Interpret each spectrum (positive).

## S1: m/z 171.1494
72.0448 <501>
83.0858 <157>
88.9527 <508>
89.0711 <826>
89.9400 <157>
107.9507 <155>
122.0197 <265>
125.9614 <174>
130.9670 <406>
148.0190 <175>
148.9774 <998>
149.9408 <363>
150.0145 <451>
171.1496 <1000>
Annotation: Ion formula C9H19N2O+; adduct and structure open. Some main peaks are unassigned, so the spectrum may be mixed. tR 0.8 min.

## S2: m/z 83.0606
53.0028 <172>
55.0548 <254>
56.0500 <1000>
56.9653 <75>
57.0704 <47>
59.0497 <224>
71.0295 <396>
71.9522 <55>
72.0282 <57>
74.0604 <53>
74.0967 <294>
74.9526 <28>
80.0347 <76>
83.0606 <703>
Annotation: C4H7N2+; most likely C4H6N2 as [M+H]+. No structure assigned. tR 0.9 min.

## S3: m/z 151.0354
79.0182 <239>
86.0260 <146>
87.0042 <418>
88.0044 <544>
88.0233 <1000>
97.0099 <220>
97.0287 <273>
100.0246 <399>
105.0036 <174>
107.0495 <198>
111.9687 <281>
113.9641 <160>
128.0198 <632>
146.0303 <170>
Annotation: No formula scored well. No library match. tR 0.7 min.

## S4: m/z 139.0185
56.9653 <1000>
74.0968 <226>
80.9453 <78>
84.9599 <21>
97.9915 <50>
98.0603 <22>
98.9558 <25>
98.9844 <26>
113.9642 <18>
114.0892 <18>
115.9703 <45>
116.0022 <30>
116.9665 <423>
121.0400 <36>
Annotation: Reads as calcium adduct ion (CaC4H7N2O+). Confidence 0.55. tR 0.9 min.

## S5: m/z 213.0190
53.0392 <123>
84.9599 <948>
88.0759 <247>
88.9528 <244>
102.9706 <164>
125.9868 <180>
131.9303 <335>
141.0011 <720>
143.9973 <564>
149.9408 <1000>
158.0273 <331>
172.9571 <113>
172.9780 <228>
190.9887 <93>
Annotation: Reads as inorganic or metal-containing ion. Confidence 0.80. tR 0.7 min.

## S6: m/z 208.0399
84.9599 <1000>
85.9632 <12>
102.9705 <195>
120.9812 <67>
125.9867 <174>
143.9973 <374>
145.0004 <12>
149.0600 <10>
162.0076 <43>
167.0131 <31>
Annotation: Reads as calcium adduct ion (CaC7H10N3O2+). Confidence 0.80. tR 0.7 min.

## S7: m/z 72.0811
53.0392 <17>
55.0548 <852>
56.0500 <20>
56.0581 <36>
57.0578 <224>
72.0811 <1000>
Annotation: Ion formula C4H10N+; adduct and structure open. Confidence 1.00. tR 0.8 min.
Peak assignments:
  55.0548 C4H7+ (NH3 lost)
  72.0811 C4H10N+ precursor

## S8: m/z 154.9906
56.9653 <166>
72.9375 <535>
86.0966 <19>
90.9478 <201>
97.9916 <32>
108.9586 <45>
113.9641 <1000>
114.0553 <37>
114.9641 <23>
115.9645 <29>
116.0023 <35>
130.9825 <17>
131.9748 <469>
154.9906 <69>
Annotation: Reads as inorganic or metal-containing ion. Confidence 0.80. tR 0.9 min.

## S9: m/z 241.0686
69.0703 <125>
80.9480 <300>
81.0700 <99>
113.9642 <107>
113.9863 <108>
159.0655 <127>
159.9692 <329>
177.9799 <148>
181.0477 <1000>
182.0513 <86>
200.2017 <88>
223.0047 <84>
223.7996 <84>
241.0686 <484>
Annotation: Tentatively triacetin, CC(=O)OCC(COC(C)=O)OC(C)=O or a related isomer (C9H14O6, [M+Na]+). Confidence 0.60. tR 0.9 min.
Peak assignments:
  69.0703 C5H9+ (C4H5NaO6 lost)
  81.0700 C6H9+ (C3H5NaO6 lost)
  159.0655 C7H11O4+ (C2H3NaO2 lost)
  181.0477 C7H10NaO4+ (C2H4O2 lost)
  241.0686 C9H14NaO6+ precursor
Ranked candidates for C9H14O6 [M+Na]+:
  triacetin, CC(=O)OCC(COC(C)=O)OC(C)=O: 39%
  dimethyl 3-acetyloxypentanedioate, COC(=O)CC(CC(=O)OC)OC(C)=O: 5%
  other: 56%

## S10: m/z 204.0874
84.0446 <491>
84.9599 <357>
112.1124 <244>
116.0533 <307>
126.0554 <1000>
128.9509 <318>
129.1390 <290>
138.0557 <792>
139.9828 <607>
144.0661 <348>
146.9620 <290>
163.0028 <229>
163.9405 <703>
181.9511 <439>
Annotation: Tentatively N-acetylglucosamine, CC(=O)NC1C(O)OC(CO)C(O)C1O or a related isomer (C8H15NO6, [M+H-H2O]+). Some main peaks are unassigned, so the spectrum may be mixed. tR 0.9 min.

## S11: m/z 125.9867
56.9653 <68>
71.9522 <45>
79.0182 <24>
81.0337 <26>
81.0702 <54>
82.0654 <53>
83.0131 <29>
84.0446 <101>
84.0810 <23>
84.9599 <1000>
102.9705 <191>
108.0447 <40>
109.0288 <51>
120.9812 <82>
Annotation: Reads as calcium adduct ion (CaC3H4NO2+). Confidence 0.65. tR 0.8 min.

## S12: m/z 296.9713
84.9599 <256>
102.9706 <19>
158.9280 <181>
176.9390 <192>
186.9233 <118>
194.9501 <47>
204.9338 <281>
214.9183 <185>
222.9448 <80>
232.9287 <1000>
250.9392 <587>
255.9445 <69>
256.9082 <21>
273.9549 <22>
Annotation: Reads as inorganic or metal-containing ion. Confidence 0.80. tR 0.7 min.

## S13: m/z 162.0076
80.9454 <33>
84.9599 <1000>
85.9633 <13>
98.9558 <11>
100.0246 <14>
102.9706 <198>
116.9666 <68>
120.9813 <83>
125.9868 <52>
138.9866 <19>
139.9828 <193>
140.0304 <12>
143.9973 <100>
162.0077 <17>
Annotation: Reads as inorganic or metal-containing ion. Confidence 0.80. tR 0.7 min.

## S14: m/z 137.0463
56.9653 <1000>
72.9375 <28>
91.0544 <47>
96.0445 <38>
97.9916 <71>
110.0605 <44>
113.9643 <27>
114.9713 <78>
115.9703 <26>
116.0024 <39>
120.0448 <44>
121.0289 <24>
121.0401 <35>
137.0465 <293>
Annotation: Tentative composition C5H5N4O+. This scan alone may not settle the call. Some main peaks are unassigned, so the spectrum may be mixed. tR 0.7 min.

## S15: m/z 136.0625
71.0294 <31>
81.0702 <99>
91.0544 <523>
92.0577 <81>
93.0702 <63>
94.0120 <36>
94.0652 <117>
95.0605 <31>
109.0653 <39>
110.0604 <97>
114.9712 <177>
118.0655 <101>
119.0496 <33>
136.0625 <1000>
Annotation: Tentative composition C5H6N5+. tR 0.9 min.

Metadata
Acquired on: Q-Exactive
Run type: blank
Data set: assorted dataset
Tags: hypoxia atherosclerosis sleep apnea
MassIVE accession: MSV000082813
